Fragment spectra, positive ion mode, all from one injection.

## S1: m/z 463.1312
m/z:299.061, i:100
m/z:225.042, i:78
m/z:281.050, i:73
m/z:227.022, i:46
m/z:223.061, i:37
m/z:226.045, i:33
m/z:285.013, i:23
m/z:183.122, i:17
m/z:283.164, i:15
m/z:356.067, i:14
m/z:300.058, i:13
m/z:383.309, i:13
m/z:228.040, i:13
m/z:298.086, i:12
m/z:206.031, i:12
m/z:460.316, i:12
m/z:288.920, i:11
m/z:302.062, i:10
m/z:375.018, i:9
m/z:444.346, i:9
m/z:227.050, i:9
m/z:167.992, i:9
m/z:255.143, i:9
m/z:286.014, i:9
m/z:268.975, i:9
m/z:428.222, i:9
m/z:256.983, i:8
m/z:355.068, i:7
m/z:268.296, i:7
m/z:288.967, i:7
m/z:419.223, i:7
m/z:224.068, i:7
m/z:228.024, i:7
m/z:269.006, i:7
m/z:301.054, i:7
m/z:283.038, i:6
No confident formula. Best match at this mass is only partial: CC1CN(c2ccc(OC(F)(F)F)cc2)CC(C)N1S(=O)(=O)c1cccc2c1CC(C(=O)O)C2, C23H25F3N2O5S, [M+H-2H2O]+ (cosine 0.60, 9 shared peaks). RT 471 s.

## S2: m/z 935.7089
m/z:479.350, i:100
m/z:480.353, i:30
m/z:497.363, i:11, assignment:C32H49O4+
Ion formula probably C60H96NaO6+. RT 472 s.

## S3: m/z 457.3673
m/z:203.179, i:100, assignment:C15H23+
m/z:189.164, i:74, assignment:C14H21+
m/z:411.363, i:61, assignment:C29H47O+ (loss of CH2O2)
m/z:191.179, i:40, assignment:C14H23+
m/z:393.351, i:36, assignment:C29H45+ (loss of CH2O2 + H2O)
m/z:231.214, i:24
m/z:412.362, i:22
m/z:297.270, i:19
m/z:221.188, i:18
m/z:217.194, i:18, assignment:C16H25+
m/z:192.182, i:17
m/z:204.186, i:15
m/z:298.258, i:15
m/z:394.355, i:15
m/z:177.165, i:14
m/z:201.164, i:14, assignment:C15H21+
m/z:316.272, i:13
m/z:232.221, i:12
m/z:175.147, i:11
m/z:243.206, i:11
m/z:207.174, i:11, assignment:C14H23O+
m/z:271.242, i:11, assignment:C20H31+
m/z:190.167, i:9
m/z:215.182, i:8
m/z:247.170, i:8, assignment:C16H23O2+
m/z:315.269, i:8, assignment:C22H35O+
m/z:249.175, i:8
m/z:213.162, i:7
m/z:178.164, i:7
m/z:235.209, i:7
m/z:219.180, i:7
m/z:247.209, i:7
m/z:439.368, i:7
m/z:218.199, i:7
m/z:205.161, i:6
m/z:175.177, i:6
C30H49O3+; most likely C30H48O3 as [M+H]+. No structure assigned. This scan alone may not settle the call. RT 473 s.
Ranked candidates for C30H48O3 [M+H]+: Oleanolic acid, CC1(C)CCC2(C(=O)O)CCC3(C)C(=CCC4C5(C)CCC(O)C(C)(C)C5CCC43C)C2C1: 5%; CC(C)C1CCC2(C(=O)O)CCC3(C)C(=CCC4C5(C)CCC(O)C(C)(C)C5CCC43C)C12: 5%; CC1CCC2(OC=O)CCC3(C)C(=CCC4C5(C)CCC(O)C(C)(C)C5CCC43C)C2C1C: 4%; Ursolic acid, CC1CCC2(C(=O)O)CCC3(C)C(=CCC4C5(C)CCC(O)C(C)(C)C5CCC43C)C2C1C: 3%; something else: 83%

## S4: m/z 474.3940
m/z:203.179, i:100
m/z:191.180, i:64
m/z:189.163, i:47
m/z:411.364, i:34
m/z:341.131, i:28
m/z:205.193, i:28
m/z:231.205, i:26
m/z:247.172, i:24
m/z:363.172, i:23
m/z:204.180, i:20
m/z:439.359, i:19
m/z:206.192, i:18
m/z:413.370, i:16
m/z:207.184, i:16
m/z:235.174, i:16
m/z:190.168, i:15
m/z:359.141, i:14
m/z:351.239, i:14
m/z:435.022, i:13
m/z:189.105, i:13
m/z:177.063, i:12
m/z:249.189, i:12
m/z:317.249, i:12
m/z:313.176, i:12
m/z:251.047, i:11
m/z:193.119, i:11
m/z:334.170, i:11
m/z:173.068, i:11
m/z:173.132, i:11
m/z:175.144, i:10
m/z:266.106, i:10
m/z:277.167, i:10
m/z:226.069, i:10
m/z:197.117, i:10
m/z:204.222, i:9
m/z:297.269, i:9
C30H52NO3+; most likely C30H48O3 as [M+NH4]+. No structure assigned. Some main peaks are unassigned, so the spectrum may be mixed. RT 474 s.

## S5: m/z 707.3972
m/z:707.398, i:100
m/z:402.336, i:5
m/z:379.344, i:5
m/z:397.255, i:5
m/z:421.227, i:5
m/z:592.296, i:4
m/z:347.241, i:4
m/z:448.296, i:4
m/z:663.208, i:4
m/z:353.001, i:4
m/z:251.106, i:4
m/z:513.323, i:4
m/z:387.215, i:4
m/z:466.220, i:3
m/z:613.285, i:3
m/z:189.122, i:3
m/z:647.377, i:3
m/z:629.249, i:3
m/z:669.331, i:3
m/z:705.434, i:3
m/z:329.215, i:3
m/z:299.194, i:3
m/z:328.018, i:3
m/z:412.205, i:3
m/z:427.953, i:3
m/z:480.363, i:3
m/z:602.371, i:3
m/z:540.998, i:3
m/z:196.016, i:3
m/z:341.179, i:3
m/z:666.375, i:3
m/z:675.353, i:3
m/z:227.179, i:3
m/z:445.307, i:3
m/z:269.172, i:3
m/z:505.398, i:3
Ion formula probably C36H60NaO12+. This scan alone may not settle the call. RT 477 s.

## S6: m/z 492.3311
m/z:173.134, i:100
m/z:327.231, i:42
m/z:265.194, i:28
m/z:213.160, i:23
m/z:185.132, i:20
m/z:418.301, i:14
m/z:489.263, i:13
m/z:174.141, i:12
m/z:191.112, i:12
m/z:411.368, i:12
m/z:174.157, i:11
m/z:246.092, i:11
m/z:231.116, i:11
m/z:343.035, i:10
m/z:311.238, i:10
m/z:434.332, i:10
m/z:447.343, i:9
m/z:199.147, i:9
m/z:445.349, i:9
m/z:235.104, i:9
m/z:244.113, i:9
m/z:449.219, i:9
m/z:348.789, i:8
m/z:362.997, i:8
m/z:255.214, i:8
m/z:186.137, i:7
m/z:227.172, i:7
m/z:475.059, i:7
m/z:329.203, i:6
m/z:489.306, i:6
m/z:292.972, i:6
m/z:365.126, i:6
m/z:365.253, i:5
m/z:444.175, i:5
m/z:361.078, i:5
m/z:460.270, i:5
Ion formula probably C28H46NO6+. Some main peaks are unassigned, so the spectrum may be mixed. RT 478 s.

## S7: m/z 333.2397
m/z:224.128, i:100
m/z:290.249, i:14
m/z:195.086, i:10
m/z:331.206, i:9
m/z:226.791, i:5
Ion formula probably C19H34NaO3+. This ion alone may not settle the call. Some main peaks are unassigned, so the spectrum may be mixed. RT 485 s.

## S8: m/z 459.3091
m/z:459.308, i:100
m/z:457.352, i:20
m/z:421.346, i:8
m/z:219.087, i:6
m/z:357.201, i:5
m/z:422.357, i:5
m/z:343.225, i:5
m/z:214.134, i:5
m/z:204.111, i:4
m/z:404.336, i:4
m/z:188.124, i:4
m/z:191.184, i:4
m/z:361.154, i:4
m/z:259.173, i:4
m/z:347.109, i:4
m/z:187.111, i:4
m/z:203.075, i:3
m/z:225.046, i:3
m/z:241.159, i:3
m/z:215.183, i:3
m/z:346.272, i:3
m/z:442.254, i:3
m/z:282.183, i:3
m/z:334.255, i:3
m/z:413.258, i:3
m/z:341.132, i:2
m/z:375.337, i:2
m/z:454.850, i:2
Ion formula probably C28H43O5+. This scan alone may not settle the call. RT 487 s.

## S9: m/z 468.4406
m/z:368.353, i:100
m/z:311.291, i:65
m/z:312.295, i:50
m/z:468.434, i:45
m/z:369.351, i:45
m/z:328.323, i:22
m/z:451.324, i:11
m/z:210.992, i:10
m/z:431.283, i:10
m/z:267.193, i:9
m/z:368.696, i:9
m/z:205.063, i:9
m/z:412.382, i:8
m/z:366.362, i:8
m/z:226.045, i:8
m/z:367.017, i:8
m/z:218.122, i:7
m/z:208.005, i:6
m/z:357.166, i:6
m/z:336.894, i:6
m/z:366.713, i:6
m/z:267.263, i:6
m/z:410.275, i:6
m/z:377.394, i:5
Ion formula probably C29H58NO3+. This scan alone may not settle the call. RT 487 s.

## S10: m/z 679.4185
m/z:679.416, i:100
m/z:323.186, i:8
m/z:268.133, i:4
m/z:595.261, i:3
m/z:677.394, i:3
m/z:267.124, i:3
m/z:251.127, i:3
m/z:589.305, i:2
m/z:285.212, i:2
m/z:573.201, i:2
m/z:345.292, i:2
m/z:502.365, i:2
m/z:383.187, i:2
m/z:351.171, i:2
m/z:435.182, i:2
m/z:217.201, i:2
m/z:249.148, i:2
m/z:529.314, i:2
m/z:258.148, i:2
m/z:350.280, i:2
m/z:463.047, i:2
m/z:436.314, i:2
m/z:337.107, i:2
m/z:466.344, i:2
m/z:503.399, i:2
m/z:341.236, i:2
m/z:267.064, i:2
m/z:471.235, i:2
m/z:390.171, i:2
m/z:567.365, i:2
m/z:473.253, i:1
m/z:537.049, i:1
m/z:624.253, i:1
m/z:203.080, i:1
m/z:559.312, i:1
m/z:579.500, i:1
Composition C39H60NaO8+; not identified further. This ion alone may not settle the call. RT 492 s.

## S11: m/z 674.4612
m/z:323.185, i:100, assignment:C18H27O5+
m/z:267.124, i:97, assignment:C14H19O5+
m/z:415.172, i:42
m/z:527.299, i:33
m/z:471.238, i:26
m/z:324.188, i:19
m/z:268.125, i:12
m/z:433.185, i:10, assignment:C23H29O8+
m/z:472.245, i:10, assignment:C27H36O7+•
m/z:416.180, i:8
m/z:434.185, i:8
m/z:639.408, i:7
m/z:325.186, i:7, assignment:C14H29O8+
m/z:379.244, i:7
m/z:285.134, i:7, assignment:C14H21O6+
m/z:380.178, i:6
m/z:489.246, i:6, assignment:C27H37O8+
m/z:583.371, i:5
m/z:528.306, i:5
m/z:653.311, i:4
[M+NH4]+ of C39H60O8, probably CC(C)(C)c1cc(CCC(=O)OCC(CO)(CO)COC(=O)CCc2cc(C(C)(C)C)c(O)c(C(C)(C)C)c2)cc(C(C)(C)C)c1O. RT 493 s.
Ranked candidates for C39H60O8 [M+NH4]+: CC(C)(C)c1cc(CCC(=O)OCC(CO)(CO)COC(=O)CCc2cc(C(C)(C)C)c(O)c(C(C)(C)C)c2)cc(C(C)(C)C)c1O: 76%; something else: 24%

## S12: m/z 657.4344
m/z:267.122, i:100, assignment:C14H19O5+
m/z:323.187, i:68
m/z:471.237, i:24, assignment:C27H35O7+
m/z:415.176, i:21, assignment:C23H27O7+
m/z:268.127, i:21
m/z:527.299, i:17, assignment:C31H43O7+
m/z:219.174, i:15, assignment:C15H23O+
m/z:324.188, i:14
m/z:528.302, i:11
m/z:416.183, i:5
m/z:269.130, i:4
Tentatively CC(C)(C)c1cc(CCC(=O)OCC(CO)(CO)COC(=O)CCc2cc(C(C)(C)C)c(O)c(C(C)(C)C)c2)cc(C(C)(C)C)c1O (C39H60O8, [M+H]+). Likely class: Benzene and substituted derivatives. RT 493 s.
Ranked candidates for C39H60O8 [M+H]+: CC(C)(C)c1cc(CCC(=O)OCC(CO)(CO)COC(=O)CCc2cc(C(C)(C)C)c(O)c(C(C)(C)C)c2)cc(C(C)(C)C)c1O: 62%; CC(C)(C)c1cc(CCC(=O)OCC(C)(COC(=O)CCc2cc(C(C)(C)C)c(O)c(C(C)(C)C)c2)C(O)O)cc(C(C)(C)C)c1O: 7%; something else: 31%

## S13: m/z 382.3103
m/z:382.310, i:100, assignment:precursor
m/z:300.232, i:37, assignment:C20H30NO+ (loss of C6H10)
m/z:301.236, i:7
m/z:223.148, i:2, assignment:C17H19+
m/z:185.135, i:2
m/z:255.210, i:2, assignment:C19H27+
Tentatively CC(C)c1ccc2c(c1)CCC1C(C)(C(=O)NC3CCCCC3)CCCC21C or a related isomer (C26H39NO, [M+H]+). Likely class: Prenol lipids. RT 495 s.
Ranked candidates for C26H39NO [M+H]+: CC(C)c1ccc2c(c1)CCC1C(C)(C(=O)NC3CCCCC3)CCCC21C: 42%; C=C1CC23CCC4C(C)(C(=O)NC5CCCCC5)CCCC4(C)C2=CCC1C3: 17%; something else: 41%

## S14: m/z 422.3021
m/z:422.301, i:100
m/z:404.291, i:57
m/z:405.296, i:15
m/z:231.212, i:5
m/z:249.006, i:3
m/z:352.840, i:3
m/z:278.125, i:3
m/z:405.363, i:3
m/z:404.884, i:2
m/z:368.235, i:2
Losses from the precursor: H2O to 404.291. Ranked ion formulas (unconfirmed): C23H40N3O4+ 0.28. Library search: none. RT 496 s.

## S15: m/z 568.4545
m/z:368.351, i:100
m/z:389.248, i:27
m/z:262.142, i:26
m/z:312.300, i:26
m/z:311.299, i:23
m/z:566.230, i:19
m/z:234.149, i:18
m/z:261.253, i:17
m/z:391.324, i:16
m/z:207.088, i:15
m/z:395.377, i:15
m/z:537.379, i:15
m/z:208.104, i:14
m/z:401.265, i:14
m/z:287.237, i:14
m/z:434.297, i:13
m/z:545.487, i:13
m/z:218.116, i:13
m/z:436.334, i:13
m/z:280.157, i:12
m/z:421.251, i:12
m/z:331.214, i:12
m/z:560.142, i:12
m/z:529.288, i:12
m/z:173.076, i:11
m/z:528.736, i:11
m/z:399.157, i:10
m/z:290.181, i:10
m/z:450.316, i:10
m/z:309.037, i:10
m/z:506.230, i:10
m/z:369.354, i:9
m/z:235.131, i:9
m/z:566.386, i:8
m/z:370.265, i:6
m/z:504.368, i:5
Ion formula probably C33H62NO6+. This scan alone may not settle the call. RT 497 s.

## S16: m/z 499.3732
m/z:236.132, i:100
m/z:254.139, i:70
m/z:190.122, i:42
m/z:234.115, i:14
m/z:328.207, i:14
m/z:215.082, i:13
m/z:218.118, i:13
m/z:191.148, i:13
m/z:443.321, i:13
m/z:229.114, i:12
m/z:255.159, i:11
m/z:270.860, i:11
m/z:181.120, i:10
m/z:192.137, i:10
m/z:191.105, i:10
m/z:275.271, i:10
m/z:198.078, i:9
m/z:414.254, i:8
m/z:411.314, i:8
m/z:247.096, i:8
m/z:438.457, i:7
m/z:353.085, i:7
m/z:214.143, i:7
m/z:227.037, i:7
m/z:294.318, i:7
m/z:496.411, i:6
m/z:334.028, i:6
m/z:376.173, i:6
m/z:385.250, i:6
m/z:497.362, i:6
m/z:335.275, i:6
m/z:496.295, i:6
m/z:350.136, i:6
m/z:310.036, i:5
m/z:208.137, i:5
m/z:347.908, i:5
Ion formula probably C27H51N2O6+. This ion alone may not settle the call. RT 502 s.

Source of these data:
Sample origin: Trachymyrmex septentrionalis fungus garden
Acquired on: maXis
Method: C18 reversed phase, ESI, maXis Q-TOF
Material: fungus garden
Extract: dichloromethane/methanol
Project: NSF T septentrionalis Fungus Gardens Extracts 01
